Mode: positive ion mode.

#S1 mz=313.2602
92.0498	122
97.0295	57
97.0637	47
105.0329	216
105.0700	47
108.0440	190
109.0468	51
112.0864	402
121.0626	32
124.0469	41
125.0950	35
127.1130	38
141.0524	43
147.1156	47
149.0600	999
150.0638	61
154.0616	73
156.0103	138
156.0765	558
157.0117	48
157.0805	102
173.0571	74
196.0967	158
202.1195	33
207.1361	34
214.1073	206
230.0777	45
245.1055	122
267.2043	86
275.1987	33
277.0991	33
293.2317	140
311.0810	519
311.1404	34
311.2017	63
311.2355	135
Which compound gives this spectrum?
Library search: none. No confident formula. Low-mass fragments fit 156.0765 C6H10N3O2+, 112.0864 C5H10N3+, 108.0440 C6H6NO+, 92.0498 C6H6N+. tR 3.1 min.

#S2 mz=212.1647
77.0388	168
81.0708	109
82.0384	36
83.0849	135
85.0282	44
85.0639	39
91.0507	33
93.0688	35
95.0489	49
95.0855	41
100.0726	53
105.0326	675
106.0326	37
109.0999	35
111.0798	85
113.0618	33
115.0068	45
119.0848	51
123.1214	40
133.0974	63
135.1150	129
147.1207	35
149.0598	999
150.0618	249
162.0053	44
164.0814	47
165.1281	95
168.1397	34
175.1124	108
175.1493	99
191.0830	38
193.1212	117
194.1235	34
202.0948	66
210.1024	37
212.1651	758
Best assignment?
Best ion formula, uncertain: C12H22NO2+. This spectrum alone may not be enough to confirm it. tR 3.7 min.

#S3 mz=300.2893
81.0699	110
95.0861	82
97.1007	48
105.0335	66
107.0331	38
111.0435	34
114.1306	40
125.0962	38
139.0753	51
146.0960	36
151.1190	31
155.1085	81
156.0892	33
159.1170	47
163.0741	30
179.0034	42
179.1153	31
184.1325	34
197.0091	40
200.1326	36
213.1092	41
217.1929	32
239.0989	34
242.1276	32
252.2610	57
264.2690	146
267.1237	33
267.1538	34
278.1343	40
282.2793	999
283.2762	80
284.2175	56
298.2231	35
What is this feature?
Best ion formula, uncertain: C18H38NO2+. tR 4.6 min.
Peaks: 81.0699 = C6H9+ | 95.0861 = C7H11+ | 97.1007 = C7H13+ | 264.2690 = C18H34N+ (loss of 2 H2O) | 282.2793 = C18H36NO+ (loss of H2O)

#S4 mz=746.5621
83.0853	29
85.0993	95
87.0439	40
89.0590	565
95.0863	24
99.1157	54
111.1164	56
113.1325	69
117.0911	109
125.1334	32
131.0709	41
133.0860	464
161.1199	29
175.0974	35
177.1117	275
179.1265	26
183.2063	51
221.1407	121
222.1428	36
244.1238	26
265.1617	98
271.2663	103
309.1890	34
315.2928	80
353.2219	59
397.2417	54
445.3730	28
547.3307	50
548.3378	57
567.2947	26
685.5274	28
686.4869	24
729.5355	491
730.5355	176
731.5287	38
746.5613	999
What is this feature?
Best ion formula, uncertain: C37H80NO13+. tR 5.9 min.
Peaks: 83.0853 = C6H11+ | 87.0439 = C4H7O2+ | 89.0590 = C4H9O2+ | 95.0863 = C7H11+ | 111.1164 = C8H15+ | 113.1325 = C8H17+ | 117.0911 = C6H13O2+ | 131.0709 = C6H11O3+ | 133.0860 = C6H13O3+ | 177.1117 = C8H17O4+ | 221.1407 = C13H19NO2+• | 397.2417 = C18H37O9+ | 547.3307 = C24H51O13+ | 729.5355 = C37H77O13+ (loss of NH3) | 746.5613 = C37H80NO13+ precursor

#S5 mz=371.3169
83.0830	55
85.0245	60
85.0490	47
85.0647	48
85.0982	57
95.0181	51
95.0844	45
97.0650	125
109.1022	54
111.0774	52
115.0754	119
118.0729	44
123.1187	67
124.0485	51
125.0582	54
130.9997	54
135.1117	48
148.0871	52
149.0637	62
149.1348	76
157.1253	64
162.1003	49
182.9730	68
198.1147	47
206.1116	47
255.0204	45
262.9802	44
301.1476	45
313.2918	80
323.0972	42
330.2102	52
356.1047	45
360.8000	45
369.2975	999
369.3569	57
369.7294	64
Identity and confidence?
Best ion formula, uncertain: C22H43O4+. This scan alone may not settle the call. tR 6.6 min.

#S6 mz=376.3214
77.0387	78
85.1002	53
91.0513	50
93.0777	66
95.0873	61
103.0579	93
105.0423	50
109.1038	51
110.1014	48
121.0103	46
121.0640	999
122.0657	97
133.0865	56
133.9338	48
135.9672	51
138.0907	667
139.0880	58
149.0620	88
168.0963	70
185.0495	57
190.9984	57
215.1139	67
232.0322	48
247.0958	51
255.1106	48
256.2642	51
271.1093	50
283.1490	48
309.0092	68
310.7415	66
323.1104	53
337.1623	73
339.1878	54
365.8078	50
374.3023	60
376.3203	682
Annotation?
[M+H]+ of C24H41NO2; a weak lead is N-[2-(4-hydroxyphenyl)ethyl]hexadecanamide, CCCCCCCCCCCCCCCC(=O)NCCc1ccc(O)cc1 or something close to it. Class: Phenols. tR 6.9 min.
Peaks: 77.0387 = C6H5+ | 85.1002 = C6H13+ | 121.0640 = C8H9O+ | 138.0907 = C8H12NO+ | 256.2642 = C16H34NO+ | 376.3203 = C24H42NO2+ precursor

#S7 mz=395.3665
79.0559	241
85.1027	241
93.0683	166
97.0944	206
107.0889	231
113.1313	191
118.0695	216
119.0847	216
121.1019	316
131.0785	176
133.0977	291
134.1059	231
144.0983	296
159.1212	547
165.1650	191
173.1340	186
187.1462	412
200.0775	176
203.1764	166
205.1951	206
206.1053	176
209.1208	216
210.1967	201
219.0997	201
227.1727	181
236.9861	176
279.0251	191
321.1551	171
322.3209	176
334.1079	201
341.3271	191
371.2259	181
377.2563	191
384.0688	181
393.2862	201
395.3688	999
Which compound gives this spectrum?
Best ion formula, uncertain: C29H47+. This scan alone may not settle the call. Much of the strong signal is not assigned to this ion. tR 7.5 min.

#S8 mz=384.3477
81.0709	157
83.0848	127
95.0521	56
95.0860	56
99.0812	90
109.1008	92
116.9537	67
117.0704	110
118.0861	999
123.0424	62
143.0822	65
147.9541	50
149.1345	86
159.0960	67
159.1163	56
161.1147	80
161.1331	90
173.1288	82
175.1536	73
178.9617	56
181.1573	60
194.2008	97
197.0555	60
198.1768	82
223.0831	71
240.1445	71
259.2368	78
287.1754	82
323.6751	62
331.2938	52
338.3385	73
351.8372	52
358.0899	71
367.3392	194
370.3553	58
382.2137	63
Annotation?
[M+H]+ of C23H45NO3; a weak lead is N-Stearoyl valine, CCCCCCCCCCCCCCCCCC(=O)NC(C(=O)O)C(C)C or something close to it. Class: Carboxylic acids and derivatives. tR 7.6 min.
Peaks: 83.0848 = C6H11+ | 95.0860 = C7H11+ | 99.0812 = C6H11O+ | 109.1008 = C8H13+ | 117.0704 = C9H9+ | 118.0861 = C5H12NO2+ | 159.1163 = C12H15+ | 161.1331 = C12H17+
Structure candidates for C23H45NO3 [M+H]+, most likely first: 20% N-Stearoyl valine, CCCCCCCCCCCCCCCCCC(=O)NC(C(=O)O)C(C)C | 6% 2-(octadecanoylamino)pentanoic acid, CCCCCCCCCCCCCCCCCC(=O)NC(CCC)C(=O)O | 74% other

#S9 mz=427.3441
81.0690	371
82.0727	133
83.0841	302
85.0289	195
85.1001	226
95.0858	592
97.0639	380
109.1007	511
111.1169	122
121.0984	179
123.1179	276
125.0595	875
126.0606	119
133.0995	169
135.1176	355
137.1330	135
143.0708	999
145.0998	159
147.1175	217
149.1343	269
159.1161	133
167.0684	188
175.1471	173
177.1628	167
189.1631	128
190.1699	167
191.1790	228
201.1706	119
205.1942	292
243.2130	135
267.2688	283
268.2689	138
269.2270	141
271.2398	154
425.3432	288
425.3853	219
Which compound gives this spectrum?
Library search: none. No confident formula. Low-mass fragments fit 125.0595 C7H9O2+, 111.1169 C8H15+, 109.1007 C8H13+, 95.0858 C7H11+. tR 7.9 min.

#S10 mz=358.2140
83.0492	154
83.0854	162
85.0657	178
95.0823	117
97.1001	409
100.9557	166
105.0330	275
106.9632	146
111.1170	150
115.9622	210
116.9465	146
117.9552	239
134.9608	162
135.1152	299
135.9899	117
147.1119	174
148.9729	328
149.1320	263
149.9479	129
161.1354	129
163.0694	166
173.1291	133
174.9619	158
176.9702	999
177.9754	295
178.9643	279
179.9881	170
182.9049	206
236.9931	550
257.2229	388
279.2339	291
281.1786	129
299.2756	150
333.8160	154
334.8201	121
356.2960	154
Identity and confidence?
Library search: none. No confident formula. Low-mass fragments fit 149.1320 C11H17+, 111.1170 C8H15+, 105.0330 C7H5O+, 83.0854 C6H11+, 83.0492 C5H7O+. tR 8.0 min.

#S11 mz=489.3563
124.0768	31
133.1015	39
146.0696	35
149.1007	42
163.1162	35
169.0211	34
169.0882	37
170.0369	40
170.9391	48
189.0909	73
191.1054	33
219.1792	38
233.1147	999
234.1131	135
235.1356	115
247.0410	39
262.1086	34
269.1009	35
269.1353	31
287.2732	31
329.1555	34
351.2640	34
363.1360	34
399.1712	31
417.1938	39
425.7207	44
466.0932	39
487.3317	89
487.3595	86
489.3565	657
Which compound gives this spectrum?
Best ion formula, uncertain: C30H49O5+. This scan alone may not settle the call. Much of the strong signal is not assigned to this ion. tR 8.1 min.

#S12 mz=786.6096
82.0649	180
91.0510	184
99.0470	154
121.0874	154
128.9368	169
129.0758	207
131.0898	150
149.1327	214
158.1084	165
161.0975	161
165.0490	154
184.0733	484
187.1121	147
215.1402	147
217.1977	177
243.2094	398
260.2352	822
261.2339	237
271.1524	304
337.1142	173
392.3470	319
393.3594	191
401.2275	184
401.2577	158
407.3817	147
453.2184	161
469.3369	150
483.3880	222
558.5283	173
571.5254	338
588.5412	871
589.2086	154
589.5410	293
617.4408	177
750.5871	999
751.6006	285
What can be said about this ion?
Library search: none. No confident formula. Precursor loses 2 H2O to 750.5871. Low-mass fragments fit 149.1327 C11H17+, 82.0649 C5H8N+. tR 8.3 min.

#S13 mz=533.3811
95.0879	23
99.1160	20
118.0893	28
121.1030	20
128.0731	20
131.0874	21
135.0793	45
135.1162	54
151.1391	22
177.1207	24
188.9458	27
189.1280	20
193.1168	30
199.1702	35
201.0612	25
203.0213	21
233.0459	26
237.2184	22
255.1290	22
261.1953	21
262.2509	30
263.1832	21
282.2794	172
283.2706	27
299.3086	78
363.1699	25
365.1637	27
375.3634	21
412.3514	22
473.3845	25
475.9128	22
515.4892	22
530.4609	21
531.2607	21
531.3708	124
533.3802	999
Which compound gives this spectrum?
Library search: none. No confident formula. Low-mass fragments fit 135.1162 C10H15+. tR 8.3 min.

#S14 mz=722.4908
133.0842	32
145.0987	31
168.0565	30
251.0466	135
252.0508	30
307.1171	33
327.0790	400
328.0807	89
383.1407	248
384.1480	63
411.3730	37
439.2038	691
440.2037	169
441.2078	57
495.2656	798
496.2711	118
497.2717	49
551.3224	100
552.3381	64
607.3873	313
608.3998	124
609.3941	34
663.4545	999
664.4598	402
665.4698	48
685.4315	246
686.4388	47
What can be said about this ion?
Best ion formula, uncertain: C44H69NO5P+. tR 9.0 min.
Peaks: 251.0466 = C12H12O4P+ | 383.1407 = C22H24O4P+ | 439.2038 = C26H32O4P+ | 495.2656 = C30H40O4P+ | 663.4545 = C42H64O4P+ (loss of C2H5NO) | 665.4698 = C42H66O4P+ (loss of C2H3NO)

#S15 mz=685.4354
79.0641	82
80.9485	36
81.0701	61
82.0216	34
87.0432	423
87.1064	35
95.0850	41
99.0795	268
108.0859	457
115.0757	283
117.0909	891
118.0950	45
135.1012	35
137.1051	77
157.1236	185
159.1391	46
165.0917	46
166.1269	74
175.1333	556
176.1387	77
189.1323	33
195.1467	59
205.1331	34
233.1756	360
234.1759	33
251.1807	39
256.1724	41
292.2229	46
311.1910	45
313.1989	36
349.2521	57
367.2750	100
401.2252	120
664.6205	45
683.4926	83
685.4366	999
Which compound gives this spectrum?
Composition C42H63NaO4P+; not identified further. This ion alone may not settle the call. tR 9.0 min.

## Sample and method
Species: Homo sapiens
Acquired on: maXis
Study design: Longitudinal fecal metabolomics of human infant stool samples collected at about months of age. The design is observational, with sample groups such as delivery mode (C-section or vaginal) and recent antibiotic use.
Clinical group: born by C-section
Extract: 90% EtOH
Material: stool
Treatment: antibiotic use within <1 week
Title: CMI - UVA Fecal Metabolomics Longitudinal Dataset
Tags: CMI, GNPS, Fecal, Metabolomics
MassIVE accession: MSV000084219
